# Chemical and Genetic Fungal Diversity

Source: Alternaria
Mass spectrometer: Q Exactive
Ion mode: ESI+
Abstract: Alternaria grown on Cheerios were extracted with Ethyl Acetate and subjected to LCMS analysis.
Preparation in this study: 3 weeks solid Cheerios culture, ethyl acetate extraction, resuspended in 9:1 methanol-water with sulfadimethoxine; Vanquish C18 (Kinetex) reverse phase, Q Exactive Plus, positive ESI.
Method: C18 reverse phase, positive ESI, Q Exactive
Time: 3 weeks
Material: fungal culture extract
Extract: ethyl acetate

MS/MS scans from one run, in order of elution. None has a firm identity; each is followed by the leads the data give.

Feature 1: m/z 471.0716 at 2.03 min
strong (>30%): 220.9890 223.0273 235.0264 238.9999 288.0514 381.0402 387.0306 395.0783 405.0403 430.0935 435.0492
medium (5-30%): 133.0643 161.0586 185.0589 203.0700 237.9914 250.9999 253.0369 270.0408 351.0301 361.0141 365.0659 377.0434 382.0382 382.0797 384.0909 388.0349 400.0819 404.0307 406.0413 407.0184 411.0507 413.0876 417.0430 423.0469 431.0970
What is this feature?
Likely metal adduct ion. (p = 0.50)

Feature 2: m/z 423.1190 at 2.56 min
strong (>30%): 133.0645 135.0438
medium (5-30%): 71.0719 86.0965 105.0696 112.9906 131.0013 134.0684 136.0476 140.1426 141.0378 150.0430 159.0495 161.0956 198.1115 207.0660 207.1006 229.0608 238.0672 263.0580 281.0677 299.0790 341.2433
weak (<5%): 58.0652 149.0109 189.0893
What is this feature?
Small ions: 140.1426 C9H18N+, 105.0696 C8H9+, 86.0965 C5H12N+. Formula: undetermined. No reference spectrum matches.

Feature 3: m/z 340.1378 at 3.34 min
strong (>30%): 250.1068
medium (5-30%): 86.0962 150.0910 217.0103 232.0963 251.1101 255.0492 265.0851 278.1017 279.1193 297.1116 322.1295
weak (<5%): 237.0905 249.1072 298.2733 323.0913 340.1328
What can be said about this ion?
Formula candidates: C16H22NO7+ (49% of fragment height). The first would be C16H21NO7 as [M+H]+. Assuming C16H22NO7+: fragments: 278.1017 C14H16NO5+, 255.0492 C11H11O7+, 250.1068 C13H16NO4+, 232.0963 C13H14NO3+, 150.0910 C9H12NO+, 86.0962 C5H12N+. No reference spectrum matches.

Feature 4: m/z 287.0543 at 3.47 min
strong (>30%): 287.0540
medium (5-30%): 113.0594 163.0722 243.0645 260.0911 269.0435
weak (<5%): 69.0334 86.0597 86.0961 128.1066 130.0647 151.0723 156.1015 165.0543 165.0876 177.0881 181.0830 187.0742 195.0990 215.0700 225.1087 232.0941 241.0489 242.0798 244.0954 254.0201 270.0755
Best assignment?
The ion is C15H11O6+.

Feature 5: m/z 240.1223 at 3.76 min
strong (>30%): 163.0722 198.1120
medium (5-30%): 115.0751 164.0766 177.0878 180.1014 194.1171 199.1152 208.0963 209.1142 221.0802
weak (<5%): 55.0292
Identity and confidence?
Ion C12H18NO4+, likely [M+H]+ of C12H17NO4; structure open. Some main peaks are unassigned, so the spectrum may be mixed.

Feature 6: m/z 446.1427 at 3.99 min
strong (>30%): 86.0962 [C5H12N+] 325.0329 386.1222 [C20H20NO7+ loss of C2H4O2] 428.1325 [C22H22NO8+ loss of H2O]
medium (5-30%): 69.0698 [C5H9+] 217.0489 [C12H9O4+] 222.0753 [C11H12NO4+] 236.0893 240.0859 [C11H14NO5+] 257.0436 [C14H9O5+ loss of C8H15NO4] 259.0592 [C14H11O5+ loss of C8H13NO4] 264.0858 [C13H14NO5+ loss of C9H10O4] 297.0381 [C16H9O6+ loss of C6H15NO3] 301.0335 [C15H9O7+ loss of C7H15NO2] 314.1379 [C18H20NO4+ loss of C4H4O5] 316.1165 [C17H18NO5+ loss of C5H6O4] 342.1323 [C19H20NO5+ loss of C3H4O4] 343.0443 [C17H11O8+ loss of C5H13NO] 358.1275 [C19H20NO6+ loss of C3H4O3] 360.1428 [C19H22NO6+ loss of C3H2O3] 362.1223 [C18H20NO7+ loss of C4H4O2] 368.1118 [C20H18NO6+ loss of C2H6O3] 382.1270 [C21H20NO6+ loss of CH2O2 + H2O] 390.0699 404.1320 [C20H22NO8+ loss of C2H2O] 410.1220 [C22H20NO7+ loss of 2 H2O] 429.1358 446.1375
weak (<5%): 191.0697 [C11H11O3+] 194.0805 [C10H12NO3+] 233.0439 [C12H9O5+] 259.0230 [C13H7O6+ loss of C9H17NO3] 387.1249 405.1646
Identity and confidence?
Tentative composition C22H24NO9+. A better scan would help confirm this. (p = 0.88)

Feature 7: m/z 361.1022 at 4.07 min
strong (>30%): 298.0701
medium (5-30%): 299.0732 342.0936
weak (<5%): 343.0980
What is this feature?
Formula candidates: C17H17N2O7+ (54% of fragment height). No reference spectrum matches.

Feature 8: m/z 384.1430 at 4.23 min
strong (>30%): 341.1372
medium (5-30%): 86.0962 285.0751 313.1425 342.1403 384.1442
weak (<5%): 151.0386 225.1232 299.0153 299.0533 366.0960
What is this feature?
Mass differences fit HNCO to 341.1372. Formula candidates: C21H22NO6+ (70% of fragment height). The first would be C21H21NO6 as [M+H]+. Assuming C21H22NO6+: peaks explained: 341.1372 C20H21O5+, 313.1425 C19H21O4+, 299.0533 C16H11O6+, 285.0751 C16H13O5+, 151.0386 C8H7O3+, 86.0962 C5H12N+. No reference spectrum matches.

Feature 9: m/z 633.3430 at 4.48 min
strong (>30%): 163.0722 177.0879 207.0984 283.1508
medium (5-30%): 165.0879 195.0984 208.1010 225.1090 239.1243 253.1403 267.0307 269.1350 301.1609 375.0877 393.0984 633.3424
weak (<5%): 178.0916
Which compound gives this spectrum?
Formula: undetermined. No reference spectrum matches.

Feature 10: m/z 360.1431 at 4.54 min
strong (>30%): 177.0878 207.0983 247.0594 [C13H11O5+ loss of C6H11NO] 257.0438 [C14H9O5+ loss of C5H13NO] 360.1429 [C19H22NO6+ precursor]
medium (5-30%): 178.0919 191.0698 [C11H11O3+ loss of C8H11NO3] 208.1004 217.0488 [C12H9O4+ loss of C7H13NO2] 219.0645 [C12H11O4+ loss of C7H11NO2] 226.1067 [C11H16NO4+ loss of C8H6O2] 231.0645 [C13H11O4+ loss of C6H11NO2] 235.0594 [C12H11O5+ loss of C7H11NO] 258.0474 275.0543 [C14H11O6+ loss of C5H11N] 299.1270 [C18H19O4+ loss of CH3NO2] 342.0423 342.1322 [C19H20NO5+ loss of H2O]
weak (<5%): 283.1503 314.0470
Which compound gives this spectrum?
Tentative composition C19H22NO6+. (p = 0.63)

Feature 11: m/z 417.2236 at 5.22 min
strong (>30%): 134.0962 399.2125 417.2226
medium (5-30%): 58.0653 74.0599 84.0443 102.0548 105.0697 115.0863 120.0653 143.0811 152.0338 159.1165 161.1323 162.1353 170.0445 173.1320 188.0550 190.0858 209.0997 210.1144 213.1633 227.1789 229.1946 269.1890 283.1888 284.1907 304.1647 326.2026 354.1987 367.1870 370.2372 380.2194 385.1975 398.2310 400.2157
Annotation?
The ion is C22H34NaO6+. A better scan would help confirm this.

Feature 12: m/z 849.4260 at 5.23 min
strong (>30%): 436.2078 [C24H31NNaO5+]
medium (5-30%): 392.0652 [C23H13NaO5+•] 437.2112 448.1276 [C27H21NaO5+•]
Annotation?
Tentative composition C48H62N2NaO10+. This ion alone may not settle the call. (p = 0.76)

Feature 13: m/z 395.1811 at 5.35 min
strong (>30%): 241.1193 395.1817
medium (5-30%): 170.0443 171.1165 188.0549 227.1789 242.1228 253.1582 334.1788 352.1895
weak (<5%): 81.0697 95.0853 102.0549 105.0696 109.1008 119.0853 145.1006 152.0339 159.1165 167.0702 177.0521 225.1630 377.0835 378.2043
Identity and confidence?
Small ions: 171.1165 C13H15+, 170.0443 C7H8NO4+, 159.1165 C12H15+, 119.0853 C9H11+. Formula: undetermined. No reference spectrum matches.

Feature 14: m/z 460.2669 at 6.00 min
strong (>30%): 119.0853 [C9H11+]
medium (5-30%): 107.0853 [C8H11+] 120.0886 135.0801 [C9H11O+] 415.2098 [C24H31O6+ loss of C2H7N] 420.2132 441.2538 442.0905 443.0948
weak (<5%): 69.0334 [C4H5O+] 275.0543 [C14H11O6+ loss of C12H27N]
Annotation?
Tentative composition C26H38NO6+. A better scan would help confirm this. (p = 0.72)

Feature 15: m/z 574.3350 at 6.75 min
strong (>30%): 81.0697 [C6H9+] 88.0391 [C3H6NO2+] 109.0646 [C7H9O+] 134.0445 [C4H8NO4+] 242.1019 [C11H16NO5+]
medium (5-30%): 69.0699 [C5H9+] 99.0803 [C6H11O+] 116.0340 [C4H6NO3+] 149.1317 [C11H17+] 217.0853 [C13H13O3+] 261.0749 [C14H13O5+] 315.2310 [C21H31O2+]
weak (<5%): 79.0540 [C6H7+] 95.0853 [C7H11+]
Annotation?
Tentative composition C32H48NO8+. (p = 0.77)

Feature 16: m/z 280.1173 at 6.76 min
strong (>30%): 67.0542 [C5H7+] 81.0697 [C6H9+ loss of C8H9NO5] 95.0853 [C7H11+ loss of C7H7NO5] 109.1009 [C8H13+ loss of C6H5NO5] 123.1165 [C9H15+ loss of C5H3NO5] 161.0594 [C10H9O2+ loss of C4H9NO3]
medium (5-30%): 55.0544 [C4H7+] 69.0698 [C5H9+] 71.0854 [C5H11+] 79.0541 [C6H7+] 83.0853 [C6H11+ loss of C8H7NO5] 91.0541 [C7H7+ loss of C7H11NO5] 93.0698 [C7H9+ loss of C7H9NO5] 97.1009 [C7H13+ loss of C7H5NO5] 105.0697 [C8H9+ loss of C6H9NO5] 107.0853 [C8H11+ loss of C6H7NO5] 119.0852 [C9H11+ loss of C5H7NO5] 121.1009 [C9H13+ loss of C5H5NO5] 131.0853 [C10H11+ loss of C4H7NO5] 133.0645 [C9H9O+ loss of C5H9NO4] 133.1008 [C10H13+ loss of C4H5NO5] 135.1166 [C10H15+ loss of C4H3NO5] 137.1322 140.0340 [C6H6NO3+ loss of C8H12O2] 147.1165 [C11H15+ loss of C3H3NO5] 148.0390 [C8H6NO2+ loss of C6H12O3] 149.0230 [C8H5O3+ loss of C6H13NO2] 176.0703 [C10H10NO2+ loss of C4H8O3] 179.0700 [C10H11O3+ loss of C4H7NO2] 187.0748 [C12H11O2+ loss of C2H7NO3] 205.0860 [C12H13O3+ loss of C2H5NO2] 208.0963 [C11H14NO3+ loss of C3H4O2] 217.0854 [C13H13O3+ loss of CH5NO2] 219.0654 [C12H11O4+ loss of C2H7NO] 243.0647 261.0754
What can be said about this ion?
Tentative composition C14H18NO5+. (p = 0.64).
Structure candidates for C14H17NO5 [M+H]+, most likely first: C=C1C(O)C2(C(=O)N1OC)C(=CCC)C=CC(=O)C2O (0.20) | not listed (0.80)
